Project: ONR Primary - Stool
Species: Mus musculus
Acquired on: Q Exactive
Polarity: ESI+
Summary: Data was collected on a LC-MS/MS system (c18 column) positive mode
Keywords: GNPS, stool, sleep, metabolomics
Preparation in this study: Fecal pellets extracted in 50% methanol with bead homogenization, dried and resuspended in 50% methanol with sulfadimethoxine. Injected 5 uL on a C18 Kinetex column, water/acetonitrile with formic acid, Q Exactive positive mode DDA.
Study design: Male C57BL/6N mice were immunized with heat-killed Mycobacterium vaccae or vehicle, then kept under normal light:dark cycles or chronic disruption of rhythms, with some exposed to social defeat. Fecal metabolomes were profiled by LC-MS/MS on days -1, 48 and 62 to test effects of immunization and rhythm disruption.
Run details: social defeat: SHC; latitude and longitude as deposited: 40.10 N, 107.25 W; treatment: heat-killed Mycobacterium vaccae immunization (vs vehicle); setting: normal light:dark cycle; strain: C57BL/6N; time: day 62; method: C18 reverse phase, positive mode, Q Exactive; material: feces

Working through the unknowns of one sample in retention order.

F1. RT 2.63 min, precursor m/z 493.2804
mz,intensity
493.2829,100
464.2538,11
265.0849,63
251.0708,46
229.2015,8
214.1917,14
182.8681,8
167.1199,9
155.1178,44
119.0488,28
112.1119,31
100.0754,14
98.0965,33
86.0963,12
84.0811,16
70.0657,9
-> Tentatively O=C1C2c3cc(ccc3OC2c2ccc(O)cc2)C2CC(O)=NCCCN1CCCCNCCCN2 or a related isomer (C28H36N4O4, [M+H]+). (p = 0.51).
Chance of each structure for C28H36N4O4 [M+H]+: O=C1C2c3cc(ccc3OC2c2ccc(O)cc2)C2CC(O)=NCCCN1CCCCNCCCN2: 0.35 | O=C1CC2NCCCNCCCCN(CCCN1)C(=O)C=Cc1ccc(O)c(c1)Oc1ccc2cc1: 0.12 | O=C1CC2NCCCNCCCCN(CCCN1)C(=O)C1c3c(cccc32)OC1c1ccc(O)cc1: 0.11 | O=C1CC2NCCCCNCCCN(CCCN1)C(=O)C1c3cc2ccc3OC1c1ccc(O)cc1: 0.06 | not listed: 0.36
Assigned peaks: 70.0657 = C4H8N+ | 84.0811 = C5H10N+ | 86.0963 = C5H12N+ | 98.0965 = C6H12N+ | 100.0754 = C5H10NO+ | 112.1119 = C7H14N+ | 119.0488 = C8H7O+ | 155.1178 = C8H15N2O+ | 214.1917 = C11H24N3O+ | 229.2015 = C11H25N4O+ | 251.0708 = C16H11O3+ | 464.2538 = C27H34N3O4+ (CH3N lost) | 493.2829 = precursor

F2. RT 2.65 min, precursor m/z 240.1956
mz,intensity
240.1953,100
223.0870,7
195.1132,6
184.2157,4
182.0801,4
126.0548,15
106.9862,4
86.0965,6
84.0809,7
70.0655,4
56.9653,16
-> Ion formula probably C14H26NO2+. This scan alone may not settle the call.

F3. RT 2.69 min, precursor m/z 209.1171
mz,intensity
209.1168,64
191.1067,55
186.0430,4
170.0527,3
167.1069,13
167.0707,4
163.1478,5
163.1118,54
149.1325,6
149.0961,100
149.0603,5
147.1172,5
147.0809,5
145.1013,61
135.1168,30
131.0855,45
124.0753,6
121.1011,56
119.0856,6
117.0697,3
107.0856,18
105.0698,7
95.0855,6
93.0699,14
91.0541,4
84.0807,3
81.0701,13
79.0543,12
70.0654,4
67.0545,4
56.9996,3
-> Tentatively 12-hydroxyjasmonic acid, O=C(O)CC1CCC(=O)C1CC=CCCO or a related isomer (C12H18O4, [M+H-H2O]+). (p = 0.62).
Chance of each structure for C12H18O4 [M+H-H2O]+: 12-hydroxyjasmonic acid, O=C(O)CC1CCC(=O)C1CC=CCCO: 0.22 | 4'-hydroxyjasmonic acid, CC(O)C=CCC1C(=O)CCC1CC(=O)O: 0.06 | not listed: 0.72
Assigned peaks: 67.0545 = C5H7+ | 79.0543 = C6H7+ | 81.0701 = C6H9+ | 91.0541 = C7H7+ | 93.0699 = C7H9+ | 95.0855 = C7H11+ | 105.0698 = C8H9+ | 107.0856 = C8H11+ | 119.0856 = C9H11+ (C3H6O3 lost) | 121.1011 = C9H13+ (C3H4O3 lost) | 131.0855 = C10H11+ (C2H6O3 lost) | 135.1168 = C10H15+ (C2H2O3 lost) | 145.1013 = C11H13+ (CH2O2 + H2O lost) | 147.0809 = C10H11O+ (C2H6O2 lost) | 147.1172 = C11H15+ (CH2O3 lost) | 149.0603 = C9H9O2+ (C3H8O lost) | 149.0961 = C10H13O+ (C2H4O2 lost) | 163.1118 = C11H15O+ (CH2O2 lost) | 167.0707 = C9H11O3+ (C3H6 lost) | 167.1069 = C10H15O2+ (C2H2O lost) | 191.1067 = C12H15O2+ (H2O lost) | 209.1168 = precursor

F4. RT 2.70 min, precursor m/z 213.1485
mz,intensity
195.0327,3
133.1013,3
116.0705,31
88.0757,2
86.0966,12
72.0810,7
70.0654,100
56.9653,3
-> No annotation.

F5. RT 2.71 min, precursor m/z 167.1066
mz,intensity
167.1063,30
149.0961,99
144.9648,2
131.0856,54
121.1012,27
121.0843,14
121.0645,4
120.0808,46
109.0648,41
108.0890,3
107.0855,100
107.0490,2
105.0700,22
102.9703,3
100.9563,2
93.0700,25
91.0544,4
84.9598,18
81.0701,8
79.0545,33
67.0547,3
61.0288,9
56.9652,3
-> Mass differences fit H2O to 149.0961, 2 H2O to 131.0856, CH2O2 to 121.1012, C2H4O2 to 107.0855. Candidate ion formulas, none certain: C10H15O2+, score 0.93. If C10H15O2+: peaks explained: 149.0961 C10H13O+, 131.0856 C10H11+, 121.1012 C9H13+, 109.0648 C7H9O+, 107.0855 C8H11+, 105.0700 C8H9+, 93.0700 C7H9+, 91.0544 C7H7+, 81.0701 C6H9+, 79.0545 C6H7+, 61.0288 C2H5O2+.

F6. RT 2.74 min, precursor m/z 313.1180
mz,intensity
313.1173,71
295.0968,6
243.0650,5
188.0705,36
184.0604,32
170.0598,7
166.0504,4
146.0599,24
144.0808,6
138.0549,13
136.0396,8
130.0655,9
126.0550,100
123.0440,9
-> Tentatively Calipyridone C, Cc1cc(O)cc(=O)n1C(Cc1c[nH]c2ccccc12)C(=O)O (C17H16N2O4, [M+H]+). (p = 0.51).
Chance of each structure for C17H16N2O4 [M+H]+: Calipyridone C, Cc1cc(O)cc(=O)n1C(Cc1c[nH]c2ccccc12)C(=O)O: 0.51 | 2-(2,6-dihydroxyanilino)-3-(1H-indol-3-yl)propanoic acid, O=C(O)C(Cc1c[nH]c2ccccc12)Nc1c(O)cccc1O: 0.03 | not listed: 0.46
Assigned peaks: 123.0440 = C7H7O2+ | 126.0550 = C6H8NO2+ | 130.0655 = C9H8N+ | 136.0396 = C7H6NO2+ | 138.0549 = C7H8NO2+ | 144.0808 = C10H10N+ | 146.0599 = C9H8NO+ | 170.0598 = C11H8NO+ | 184.0604 = C8H10NO4+ | 188.0705 = C11H10NO2+ | 243.0650 = C14H11O4+ (C3H6N2 lost) | 313.1173 = precursor

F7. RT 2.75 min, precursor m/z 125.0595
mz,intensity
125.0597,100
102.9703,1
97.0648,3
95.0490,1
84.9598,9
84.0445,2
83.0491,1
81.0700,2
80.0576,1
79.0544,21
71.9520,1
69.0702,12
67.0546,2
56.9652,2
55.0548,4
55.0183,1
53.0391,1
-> Likely formula C7H8O2 ([M+H]+, ion C7H9O2+). This scan alone may not settle the call. (p = 0.79).
Chance of each structure for C7H8O2 [M+H]+: Salicyl alcohol, OCc1ccccc1O: 0.06 | Gastrodigenin, OCc1ccc(O)cc1: 0.04 | not listed: 0.90
Assigned peaks: 55.0183 = C3H3O+ (C4H6O lost) | 55.0548 = C4H7+ (C3H2O2 lost) | 67.0546 = C5H7+ (C2H2O2 lost) | 69.0702 = C5H9+ (C2O2 lost) | 79.0544 = C6H7+ (CH2O2 lost) | 81.0700 = C6H9+ (CO2 lost) | 83.0491 = C5H7O+ (C2H2O lost) | 97.0648 = C6H9O+ (CO lost) | 125.0597 = precursor

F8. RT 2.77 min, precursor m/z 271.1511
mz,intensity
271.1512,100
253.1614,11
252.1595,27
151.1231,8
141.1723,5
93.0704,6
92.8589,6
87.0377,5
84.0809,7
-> By mass alone: 151.1231 C9H15N2+, 93.0704 C7H9+, 84.0809 C5H10N+.

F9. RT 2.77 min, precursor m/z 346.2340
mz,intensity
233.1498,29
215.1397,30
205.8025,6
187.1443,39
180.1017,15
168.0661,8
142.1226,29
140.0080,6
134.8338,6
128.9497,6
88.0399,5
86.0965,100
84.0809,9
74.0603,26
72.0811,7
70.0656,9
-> Tentatively Thr-Leu-Ile, CCC(C)C(NC(=O)C(CC(C)C)NC(=O)C(N)C(C)O)C(=O)O or a related isomer (C16H31N3O5, [M+H]+). Class: Polypeptides. (p = 0.52).
Chance of each structure for C16H31N3O5 [M+H]+: Thr-Ile-Ile, CCC(C)C(NC(=O)C(NC(=O)C(N)C(C)O)C(C)CC)C(=O)O: 0.13 | Thr-Ile-Leu, CCC(C)C(NC(=O)C(N)C(C)O)C(=O)NC(CC(C)C)C(=O)O: 0.07 | Thr-Leu-Ile, CCC(C)C(NC(=O)C(CC(C)C)NC(=O)C(N)C(C)O)C(=O)O: 0.05 | not listed: 0.75
Assigned peaks: 70.0656 = C4H8N+ | 72.0811 = C4H10N+ | 74.0603 = C3H8NO+ | 84.0809 = C5H10N+ | 86.0965 = C5H12N+ | 88.0399 = C3H6NO2+ | 142.1226 = C8H16NO+ | 168.0661 = C8H10NO3+ | 180.1017 = C10H14NO2+ | 187.1443 = C9H19N2O2+ | 215.1397 = C10H19N2O3+ | 233.1498 = C10H21N2O4+

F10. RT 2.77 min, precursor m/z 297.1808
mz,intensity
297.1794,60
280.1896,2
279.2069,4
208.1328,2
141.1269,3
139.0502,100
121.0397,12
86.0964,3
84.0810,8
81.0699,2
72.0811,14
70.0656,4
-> Ion formula probably C15H25N2O4+. This ion alone may not settle the call. (p = 0.56).
Assigned peaks: 72.0811 = C4H10N+ | 84.0810 = C5H10N+ | 121.0397 = C6H5N2O+ | 139.0502 = C6H7N2O2+ | 297.1794 = precursor

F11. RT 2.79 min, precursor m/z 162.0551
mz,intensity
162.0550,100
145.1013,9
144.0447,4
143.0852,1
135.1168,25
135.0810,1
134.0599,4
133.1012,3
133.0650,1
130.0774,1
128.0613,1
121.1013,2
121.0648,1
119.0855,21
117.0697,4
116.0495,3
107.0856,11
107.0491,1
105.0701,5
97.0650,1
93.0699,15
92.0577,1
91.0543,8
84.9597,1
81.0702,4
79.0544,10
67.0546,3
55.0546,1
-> Ion formula probably C9H8NO2+.

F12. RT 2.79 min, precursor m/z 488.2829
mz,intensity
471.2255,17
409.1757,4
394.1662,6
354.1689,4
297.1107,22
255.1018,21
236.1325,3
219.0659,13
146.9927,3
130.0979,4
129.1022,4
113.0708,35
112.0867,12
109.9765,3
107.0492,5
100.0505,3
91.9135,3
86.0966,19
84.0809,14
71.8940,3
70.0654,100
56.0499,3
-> By mass alone: 113.0708 C5H9N2O+, 112.0867 C5H10N3+, 107.0492 C7H7O+, 86.0966 C5H12N+, 84.0809 C5H10N+, 70.0654 C4H8N+.

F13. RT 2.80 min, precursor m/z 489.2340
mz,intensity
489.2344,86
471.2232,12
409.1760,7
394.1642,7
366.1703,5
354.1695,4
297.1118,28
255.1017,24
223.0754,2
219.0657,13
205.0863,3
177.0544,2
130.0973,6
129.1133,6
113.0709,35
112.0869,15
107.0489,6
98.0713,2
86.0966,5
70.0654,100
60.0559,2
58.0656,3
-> Likely formula C24H32N4O7 ([M+H]+, ion C24H33N4O7+). This scan alone may not settle the call. (p = 0.71).
Assigned peaks: 70.0654 = C4H8N+ | 86.0966 = C5H12N+ | 107.0489 = C7H7O+ | 112.0869 = C5H10N3+ | 113.0709 = C5H9N2O+ | 129.1133 = C5H13N4+ | 130.0973 = C5H12N3O+ | 255.1017 = C16H15O3+ | 297.1118 = C18H17O4+ | 354.1695 = C21H24NO4+ | 366.1703 = C22H24NO4+ | 394.1642 = C23H24NO5+ (CH9N3O2 lost) | 409.1760 = C23H25N2O5+ (CH8N2O2 lost) | 471.2232 = C24H31N4O6+ (H2O lost) | 489.2344 = precursor

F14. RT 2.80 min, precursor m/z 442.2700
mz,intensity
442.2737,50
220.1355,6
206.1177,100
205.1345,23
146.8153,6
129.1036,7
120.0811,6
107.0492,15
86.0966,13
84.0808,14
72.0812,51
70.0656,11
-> Candidate ion formulas, none certain: C25H36N3O4+, score 0.66; C23H41NO5P+, score 0.32. If right, neutral C25H35N3O4, [M+H]+. If C25H36N3O4+: fragment formulas: 206.1177 C12H16NO2+, 205.1345 C12H17N2O+, 120.0811 C8H10N+, 107.0492 C7H7O+, 86.0966 C5H12N+, 84.0808 C5H10N+, 72.0812 C4H10N+, 70.0656 C4H8N+.

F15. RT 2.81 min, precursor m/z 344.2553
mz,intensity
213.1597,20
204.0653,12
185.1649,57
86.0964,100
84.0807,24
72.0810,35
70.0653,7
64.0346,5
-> Tentatively Val-Leu-Ile, CCC(C)C(NC(=O)C(CC(C)C)NC(=O)C(N)C(C)C)C(=O)O or a related isomer (C17H33N3O4, [M+H]+). Class: Polypeptides. (p = 0.51).
Chance of each structure for C17H33N3O4 [M+H]+: Val-Ile-Ile, CCC(C)C(NC(=O)C(NC(=O)C(N)C(C)C)C(C)CC)C(=O)O: 0.06 | Val-Ile-Leu, CCC(C)C(NC(=O)C(N)C(C)C)C(=O)NC(CC(C)C)C(=O)O: 0.04 | Val-Leu-Ile, CCC(C)C(NC(=O)C(CC(C)C)NC(=O)C(N)C(C)C)C(=O)O: 0.03 | not listed: 0.87
Assigned peaks: 70.0653 = C4H8N+ | 72.0810 = C4H10N+ | 84.0807 = C5H10N+ | 86.0964 = C5H12N+ | 185.1649 = C10H21N2O+ | 213.1597 = C11H21N2O2+

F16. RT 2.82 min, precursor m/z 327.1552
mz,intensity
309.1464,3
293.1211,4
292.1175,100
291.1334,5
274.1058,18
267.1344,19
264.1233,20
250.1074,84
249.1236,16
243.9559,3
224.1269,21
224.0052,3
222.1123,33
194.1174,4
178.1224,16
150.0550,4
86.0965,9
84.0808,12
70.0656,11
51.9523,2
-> Ion formula probably C15H23N2O6+. (p = 0.52).
Assigned peaks: 70.0656 = C4H8N+ | 84.0808 = C5H10N+ | 86.0965 = C5H12N+ | 150.0550 = C8H8NO2+ | 178.1224 = C11H16NO+ | 194.1174 = C11H16NO2+ | 222.1123 = C12H16NO3+ | 249.1236 = C13H17N2O3+ (C2H6O3 lost) | 250.1074 = C13H16NO4+ (C2H7NO2 lost) | 264.1233 = C14H18NO4+ (CH5NO2 lost) | 267.1344 = C13H19N2O4+ (C2H4O2 lost) | 291.1334 = C15H19N2O4+ (2 H2O lost) | 292.1175 = C15H18NO5+ (H2O + NH3 lost)
